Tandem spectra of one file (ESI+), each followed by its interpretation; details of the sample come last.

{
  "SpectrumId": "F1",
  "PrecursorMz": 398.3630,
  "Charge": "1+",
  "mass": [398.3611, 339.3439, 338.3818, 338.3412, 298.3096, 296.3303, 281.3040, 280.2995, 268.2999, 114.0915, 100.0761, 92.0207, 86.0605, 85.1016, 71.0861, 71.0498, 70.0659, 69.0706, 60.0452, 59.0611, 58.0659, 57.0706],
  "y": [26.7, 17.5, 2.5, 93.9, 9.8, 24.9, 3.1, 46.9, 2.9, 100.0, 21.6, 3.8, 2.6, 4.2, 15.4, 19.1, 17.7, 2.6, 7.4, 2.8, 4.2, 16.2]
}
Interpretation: Ion C24H48NO3+, likely [M+H]+ of C24H47NO3; structure open. Class: Carboxylic acids and derivatives. Confidence 0.86. RT 9.2 min.
Peak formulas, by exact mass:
- 57.0706 C4H9+
- 58.0659 C3H8N+
- 60.0452 C2H6NO+
- 70.0659 C4H8N+
- 71.0498 C4H7O+
- 71.0861 C5H11+
- 85.1016 C6H13+
- 100.0761 C5H10NO+
- 114.0915 C6H12NO+
- 398.3611 C24H48NO3+ (precursor)

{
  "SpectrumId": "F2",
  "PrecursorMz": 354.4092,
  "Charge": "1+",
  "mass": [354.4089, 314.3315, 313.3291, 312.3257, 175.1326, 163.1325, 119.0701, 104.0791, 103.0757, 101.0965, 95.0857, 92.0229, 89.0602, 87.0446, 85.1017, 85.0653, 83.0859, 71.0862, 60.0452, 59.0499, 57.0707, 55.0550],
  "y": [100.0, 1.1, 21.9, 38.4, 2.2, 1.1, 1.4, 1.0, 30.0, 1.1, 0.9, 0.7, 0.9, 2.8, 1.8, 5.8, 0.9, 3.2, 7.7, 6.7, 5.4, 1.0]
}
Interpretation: By mass alone: 103.0757 C5H11O2+, 87.0446 C4H7O2+, 85.0653 C5H9O+, 71.0862 C5H11+. RT 9.1 min.

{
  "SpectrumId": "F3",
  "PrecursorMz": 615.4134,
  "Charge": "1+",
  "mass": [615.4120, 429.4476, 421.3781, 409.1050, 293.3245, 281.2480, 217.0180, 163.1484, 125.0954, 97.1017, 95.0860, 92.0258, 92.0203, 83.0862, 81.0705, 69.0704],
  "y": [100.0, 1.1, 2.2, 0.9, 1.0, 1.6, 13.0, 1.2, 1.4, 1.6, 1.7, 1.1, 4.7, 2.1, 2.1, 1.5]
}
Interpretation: The ion is C37H56N2NaO4+. This ion alone may not settle the call. RT 9.1 min.

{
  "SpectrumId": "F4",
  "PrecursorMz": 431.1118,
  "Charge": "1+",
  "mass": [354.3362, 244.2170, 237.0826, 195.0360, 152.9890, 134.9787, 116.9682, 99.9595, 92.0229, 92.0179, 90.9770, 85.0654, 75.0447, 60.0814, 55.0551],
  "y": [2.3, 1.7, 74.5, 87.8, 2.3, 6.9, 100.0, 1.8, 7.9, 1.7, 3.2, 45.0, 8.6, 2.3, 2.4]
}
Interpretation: By mass alone: 85.0654 C5H9O+, 75.0447 C3H7O2+. RT 9.3 min.

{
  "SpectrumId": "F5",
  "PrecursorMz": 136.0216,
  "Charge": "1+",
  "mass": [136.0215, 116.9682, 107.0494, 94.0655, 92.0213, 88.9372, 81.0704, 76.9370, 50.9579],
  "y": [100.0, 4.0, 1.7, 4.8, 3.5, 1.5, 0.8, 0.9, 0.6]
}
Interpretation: No confident match or formula. RT 9.2 min.

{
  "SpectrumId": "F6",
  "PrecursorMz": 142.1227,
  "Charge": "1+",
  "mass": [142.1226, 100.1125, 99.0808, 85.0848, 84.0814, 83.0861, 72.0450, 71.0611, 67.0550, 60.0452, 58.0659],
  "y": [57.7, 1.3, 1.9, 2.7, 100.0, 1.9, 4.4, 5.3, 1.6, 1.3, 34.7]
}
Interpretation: Ion C8H16NO+, likely [M+H]+ of C8H15NO; structure open. Confidence 0.72. RT 9.2 min.
Peak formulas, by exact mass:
- 58.0659 C3H8N+ loss of C5H8O
- 72.0450 C3H6NO+ loss of C5H10
- 84.0814 C5H10N+ loss of C3H6O
- 142.1226 C8H16NO+ (precursor)

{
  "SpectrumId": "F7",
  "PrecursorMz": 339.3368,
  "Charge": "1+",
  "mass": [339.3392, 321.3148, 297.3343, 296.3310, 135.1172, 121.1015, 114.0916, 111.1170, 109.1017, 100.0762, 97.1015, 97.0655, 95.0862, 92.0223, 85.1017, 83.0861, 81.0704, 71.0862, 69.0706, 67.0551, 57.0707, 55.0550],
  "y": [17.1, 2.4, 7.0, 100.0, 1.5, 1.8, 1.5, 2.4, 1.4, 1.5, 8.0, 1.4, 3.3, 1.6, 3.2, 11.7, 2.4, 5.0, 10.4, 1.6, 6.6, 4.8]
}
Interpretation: The ion is C21H43N2O+. RT 9.0 min.

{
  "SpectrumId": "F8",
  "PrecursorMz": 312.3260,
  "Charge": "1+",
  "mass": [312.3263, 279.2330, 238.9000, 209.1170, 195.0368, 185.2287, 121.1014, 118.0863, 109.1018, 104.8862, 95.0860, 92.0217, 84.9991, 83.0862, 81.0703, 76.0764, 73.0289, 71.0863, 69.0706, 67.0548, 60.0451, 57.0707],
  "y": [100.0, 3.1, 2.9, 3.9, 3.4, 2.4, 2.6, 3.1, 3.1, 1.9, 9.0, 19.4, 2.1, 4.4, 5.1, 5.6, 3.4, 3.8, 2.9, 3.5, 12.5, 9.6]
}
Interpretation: Ion C20H42NO+, likely [M+H]+ of C20H41NO; structure open. Confidence 0.79. RT 9.2 min.
Candidates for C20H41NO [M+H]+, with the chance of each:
- N-octadecylacetamide, CCCCCCCCCCCCCCCCCCNC(C)=O 0.27
- something else 0.73
Peak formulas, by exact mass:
- 57.0707 C4H9+
- 60.0451 C2H6NO+
- 67.0548 C5H7+
- 69.0706 C5H9+
- 71.0863 C5H11+
- 76.0764 C3H10NO+
- 81.0703 C6H9+
- 83.0862 C6H11+
- 95.0860 C7H11+
- 109.1018 C8H13+
- 121.1014 C9H13+ loss of C11H29NO
- 312.3263 C20H42NO+ (precursor)

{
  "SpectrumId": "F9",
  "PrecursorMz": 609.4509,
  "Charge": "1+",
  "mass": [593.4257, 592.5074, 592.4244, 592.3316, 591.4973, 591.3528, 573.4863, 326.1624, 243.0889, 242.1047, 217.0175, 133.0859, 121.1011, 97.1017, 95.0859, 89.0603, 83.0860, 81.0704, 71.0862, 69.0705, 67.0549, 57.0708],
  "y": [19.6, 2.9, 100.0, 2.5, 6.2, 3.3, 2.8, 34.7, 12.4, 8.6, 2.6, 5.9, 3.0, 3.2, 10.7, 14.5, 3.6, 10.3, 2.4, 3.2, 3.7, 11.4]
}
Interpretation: By mass alone: 133.0859 C6H13O3+, 95.0859 C7H11+, 89.0603 C4H9O2+, 81.0704 C6H9+. RT 9.2 min.

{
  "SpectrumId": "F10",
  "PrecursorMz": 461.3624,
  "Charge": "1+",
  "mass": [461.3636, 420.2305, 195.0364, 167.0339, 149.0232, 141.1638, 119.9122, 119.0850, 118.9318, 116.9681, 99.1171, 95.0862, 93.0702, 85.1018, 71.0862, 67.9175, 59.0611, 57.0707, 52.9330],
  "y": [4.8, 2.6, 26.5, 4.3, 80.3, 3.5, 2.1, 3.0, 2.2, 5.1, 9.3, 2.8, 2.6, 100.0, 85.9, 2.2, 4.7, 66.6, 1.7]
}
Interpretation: [M+H]+ of C29H48O4; a weak lead is CC(C)CCCCCCCCOC(=O)c1ccccc1C(=O)OCCCCCCCC(C)C or something close to it. Class: Benzene and substituted derivatives. Confidence 0.51. RT 9.0 min.
Candidates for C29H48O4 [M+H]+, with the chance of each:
- CC(C)CCCCCCCCOC(=O)c1ccccc1C(=O)OCCCCCCCC(C)C 0.16
- 1-O-decyl 2-O-undecyl benzene-1,2-dicarboxylate, CCCCCCCCCCCOC(=O)c1ccccc1C(=O)OCCCCCCCCCC 0.08
- CC(C)CCCCCCCCCCOC(=O)c1ccccc1C(=O)OCCCCCC(C)C 0.05
- 1-O-decyl 2-O-(9-methyldecyl) benzene-1,2-dicarboxylate, CCCCCCCCCCOC(=O)c1ccccc1C(=O)OCCCCCCCCC(C)C 0.04
- 2-O-(8-methylnonyl) 1-O-undecyl benzene-1,2-dicarboxylate, CCCCCCCCCCCOC(=O)c1ccccc1C(=O)OCCCCCCCC(C)C 0.03
- something else 0.64
Peak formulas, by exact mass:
- 57.0707 C4H9+
- 71.0862 C5H11+
- 85.1018 C6H13+
- 99.1171 C7H15+
- 149.0232 C8H5O3+
- 167.0339 C8H7O4+
- 461.3636 C29H49O4+ (precursor)

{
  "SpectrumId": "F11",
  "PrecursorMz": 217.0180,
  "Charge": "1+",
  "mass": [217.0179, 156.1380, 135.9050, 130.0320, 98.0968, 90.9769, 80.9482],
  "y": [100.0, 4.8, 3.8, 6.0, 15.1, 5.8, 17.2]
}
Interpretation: Reads as inorganic or metal-containing ion. Confidence 0.80. RT 9.1 min.

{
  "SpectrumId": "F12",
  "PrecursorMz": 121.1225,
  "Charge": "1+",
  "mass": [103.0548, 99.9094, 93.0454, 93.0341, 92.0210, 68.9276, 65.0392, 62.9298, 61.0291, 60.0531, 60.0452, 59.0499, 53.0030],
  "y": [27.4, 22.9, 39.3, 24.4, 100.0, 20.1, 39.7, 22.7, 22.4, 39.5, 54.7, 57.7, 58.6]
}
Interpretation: Unassigned. RT 9.1 min.

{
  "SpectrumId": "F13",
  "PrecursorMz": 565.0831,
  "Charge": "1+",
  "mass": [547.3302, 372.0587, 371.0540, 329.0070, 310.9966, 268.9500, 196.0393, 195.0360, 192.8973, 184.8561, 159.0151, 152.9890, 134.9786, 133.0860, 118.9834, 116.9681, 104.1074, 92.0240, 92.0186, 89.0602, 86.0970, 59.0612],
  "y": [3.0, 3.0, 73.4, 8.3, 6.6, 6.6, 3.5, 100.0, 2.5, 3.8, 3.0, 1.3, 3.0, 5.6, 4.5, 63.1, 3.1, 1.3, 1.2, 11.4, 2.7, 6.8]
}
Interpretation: By mass alone: 133.0860 C6H13O3+, 89.0602 C4H9O2+. RT 9.0 min.

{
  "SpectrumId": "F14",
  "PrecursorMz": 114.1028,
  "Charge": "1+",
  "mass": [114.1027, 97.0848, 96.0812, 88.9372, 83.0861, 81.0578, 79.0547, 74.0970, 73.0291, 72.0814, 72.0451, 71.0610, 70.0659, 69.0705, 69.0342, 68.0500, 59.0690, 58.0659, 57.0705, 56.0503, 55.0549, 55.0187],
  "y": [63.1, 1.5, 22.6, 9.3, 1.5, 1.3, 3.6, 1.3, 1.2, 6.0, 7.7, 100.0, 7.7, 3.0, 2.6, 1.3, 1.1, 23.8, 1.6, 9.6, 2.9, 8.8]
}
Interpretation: Ion C5H12N3+, likely [M+H]+ of C5H11N3; structure open. Confidence 0.73. RT 9.1 min.
Peak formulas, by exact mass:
- 56.0503 C3H6N+ loss of C2H6N2
- 58.0659 C3H8N+ loss of C2H4N2
- 70.0659 C4H8N+ loss of CH4N2
- 71.0610 C3H7N2+ loss of C2H5N
- 72.0814 C4H10N+ loss of CH2N2
- 114.1027 C5H12N3+ (precursor)

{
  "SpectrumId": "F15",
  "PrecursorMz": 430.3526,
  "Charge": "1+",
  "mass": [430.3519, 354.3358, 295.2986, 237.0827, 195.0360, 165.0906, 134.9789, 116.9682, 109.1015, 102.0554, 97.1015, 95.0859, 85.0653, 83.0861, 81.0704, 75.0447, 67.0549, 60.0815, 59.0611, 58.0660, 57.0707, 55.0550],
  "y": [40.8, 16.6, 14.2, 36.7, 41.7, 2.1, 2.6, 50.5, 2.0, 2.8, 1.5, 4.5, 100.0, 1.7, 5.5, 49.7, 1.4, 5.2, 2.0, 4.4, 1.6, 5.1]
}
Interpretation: By mass alone: 85.0653 C5H9O+, 81.0704 C6H9+, 75.0447 C3H7O2+, 60.0815 C3H10N+. RT 9.1 min.

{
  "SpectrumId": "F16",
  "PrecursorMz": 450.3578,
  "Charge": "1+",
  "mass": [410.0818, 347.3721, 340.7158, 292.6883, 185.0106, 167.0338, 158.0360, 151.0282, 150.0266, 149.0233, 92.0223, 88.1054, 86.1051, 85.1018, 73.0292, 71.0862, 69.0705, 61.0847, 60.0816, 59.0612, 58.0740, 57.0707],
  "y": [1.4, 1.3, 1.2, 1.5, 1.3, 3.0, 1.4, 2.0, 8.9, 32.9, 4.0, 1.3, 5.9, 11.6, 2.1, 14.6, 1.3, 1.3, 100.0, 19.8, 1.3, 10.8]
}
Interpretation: Tentative composition C27H48NO4+. This ion alone may not settle the call. Confidence 0.90. RT 9.3 min.
Peak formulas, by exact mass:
- 57.0707 C4H9+
- 71.0862 C5H11+
- 85.1018 C6H13+
- 149.0233 C8H5O3+

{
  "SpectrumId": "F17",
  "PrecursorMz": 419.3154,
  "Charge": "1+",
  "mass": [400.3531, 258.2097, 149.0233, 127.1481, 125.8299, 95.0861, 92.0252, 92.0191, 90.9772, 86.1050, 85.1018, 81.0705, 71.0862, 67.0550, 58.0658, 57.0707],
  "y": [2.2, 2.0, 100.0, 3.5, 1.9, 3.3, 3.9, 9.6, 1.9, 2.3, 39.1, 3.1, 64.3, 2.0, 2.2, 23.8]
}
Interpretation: Ion C26H43O4+, likely [M+H]+ of C26H42O4; structure open. Class: Benzene and substituted derivatives. Confidence 0.97. RT 9.0 min.
Candidates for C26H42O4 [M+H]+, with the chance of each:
- Diisononyl phthalate, CC(C)CCCCCCOC(=O)c1ccccc1C(=O)OCCCCCCC(C)C 0.30
- Bis(3,5,5-trimethylhexyl) phthalate, CC(CCOC(=O)c1ccccc1C(=O)OCCC(C)CC(C)(C)C)CC(C)(C)C 0.05
- bis(2,4-dimethylheptyl) benzene-1,2-dicarboxylate, CCCC(C)CC(C)COC(=O)c1ccccc1C(=O)OCC(C)CC(C)CCC 0.03
- something else 0.62
Peak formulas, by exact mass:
- 57.0707 C4H9+
- 71.0862 C5H11+
- 85.1018 C6H13+
- 149.0233 C8H5O3+

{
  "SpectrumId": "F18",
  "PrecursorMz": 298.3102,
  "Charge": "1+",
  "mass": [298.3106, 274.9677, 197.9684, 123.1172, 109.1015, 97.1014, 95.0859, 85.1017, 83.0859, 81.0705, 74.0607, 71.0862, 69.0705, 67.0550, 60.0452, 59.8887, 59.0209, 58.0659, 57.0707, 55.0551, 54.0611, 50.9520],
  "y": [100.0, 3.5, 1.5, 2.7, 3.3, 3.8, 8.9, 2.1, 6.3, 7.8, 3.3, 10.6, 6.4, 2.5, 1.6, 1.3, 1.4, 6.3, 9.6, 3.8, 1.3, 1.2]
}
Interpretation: Ion C19H40NO+, likely [M+H]+ of C19H39NO; structure open. Confidence 0.81. RT 9.1 min.
Peak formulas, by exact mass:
- 55.0551 C4H7+
- 57.0707 C4H9+
- 58.0659 C3H8N+
- 60.0452 C2H6NO+
- 67.0550 C5H7+
- 69.0705 C5H9+
- 71.0862 C5H11+
- 74.0607 C3H8NO+
- 81.0705 C6H9+
- 83.0859 C6H11+
- 85.1017 C6H13+
- 95.0859 C7H11+
- 97.1014 C7H13+
- 109.1015 C8H13+ loss of C11H27NO
- 123.1172 C9H15+ loss of C10H25NO
- 298.3106 C19H40NO+ (precursor)

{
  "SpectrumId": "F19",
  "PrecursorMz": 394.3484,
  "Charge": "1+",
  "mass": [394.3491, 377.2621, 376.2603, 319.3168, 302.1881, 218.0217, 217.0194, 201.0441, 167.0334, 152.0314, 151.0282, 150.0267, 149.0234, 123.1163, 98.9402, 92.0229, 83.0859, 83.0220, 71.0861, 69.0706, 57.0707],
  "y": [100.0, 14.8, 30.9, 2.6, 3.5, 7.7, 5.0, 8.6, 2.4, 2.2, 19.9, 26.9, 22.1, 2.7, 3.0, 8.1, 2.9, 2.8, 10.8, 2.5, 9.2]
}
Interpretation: By mass alone: 149.0234 C8H5O3+, 83.0859 C6H11+, 71.0861 C5H11+, 69.0706 C5H9+. RT 9.2 min.

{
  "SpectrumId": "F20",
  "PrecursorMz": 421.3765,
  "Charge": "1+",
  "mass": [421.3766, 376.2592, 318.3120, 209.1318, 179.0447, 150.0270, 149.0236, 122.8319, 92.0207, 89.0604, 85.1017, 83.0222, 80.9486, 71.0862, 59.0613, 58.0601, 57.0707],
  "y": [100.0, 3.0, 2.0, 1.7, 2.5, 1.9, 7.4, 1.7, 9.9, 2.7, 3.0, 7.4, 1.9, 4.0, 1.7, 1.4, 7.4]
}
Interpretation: By mass alone: 89.0604 C4H9O2+, 85.1017 C6H13+, 71.0862 C5H11+. RT 9.2 min.

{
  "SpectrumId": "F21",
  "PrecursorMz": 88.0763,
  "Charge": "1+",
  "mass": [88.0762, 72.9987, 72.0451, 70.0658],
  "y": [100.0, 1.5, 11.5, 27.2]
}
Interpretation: Ion C4H10NO+, likely [M+H]+ of C4H9NO; structure open. Confidence 0.83. RT 9.0 min.
Peak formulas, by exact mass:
- 70.0658 C4H8N+ loss of H2O
- 72.0451 C3H6NO+ loss of CH4
- 88.0762 C4H10NO+ (precursor)

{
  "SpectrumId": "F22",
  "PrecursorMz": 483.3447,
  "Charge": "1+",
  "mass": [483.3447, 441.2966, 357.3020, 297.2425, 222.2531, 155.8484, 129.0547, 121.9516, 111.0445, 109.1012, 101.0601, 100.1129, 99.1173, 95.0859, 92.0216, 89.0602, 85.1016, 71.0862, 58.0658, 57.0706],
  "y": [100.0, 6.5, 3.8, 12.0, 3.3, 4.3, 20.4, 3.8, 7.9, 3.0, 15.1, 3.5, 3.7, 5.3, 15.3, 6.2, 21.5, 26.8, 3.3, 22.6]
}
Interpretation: Ion C29H48NaO4+, likely [M+Na]+ of C29H48O4; structure open. Class: Benzene and substituted derivatives. This ion alone may not settle the call. Confidence 0.87. RT 9.2 min.
Peak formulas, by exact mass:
- 57.0706 C4H9+
- 71.0862 C5H11+
- 85.1016 C6H13+
- 95.0859 C7H11+
- 99.1173 C7H15+
- 101.0601 C5H9O2+
- 109.1012 C8H13+
- 111.0445 C6H7O2+
- 129.0547 C6H9O3+
- 297.2425 C18H33O3+ loss of C11H15NaO
- 357.3020 C21H41O4+ loss of C8H7Na
- 483.3447 C29H48NaO4+ (precursor)

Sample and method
Species: Homo sapiens
Instrument: Q-Exactive MS
Study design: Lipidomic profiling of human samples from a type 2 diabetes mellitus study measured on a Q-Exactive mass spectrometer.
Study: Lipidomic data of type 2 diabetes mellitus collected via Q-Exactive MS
Tags: metabolomics
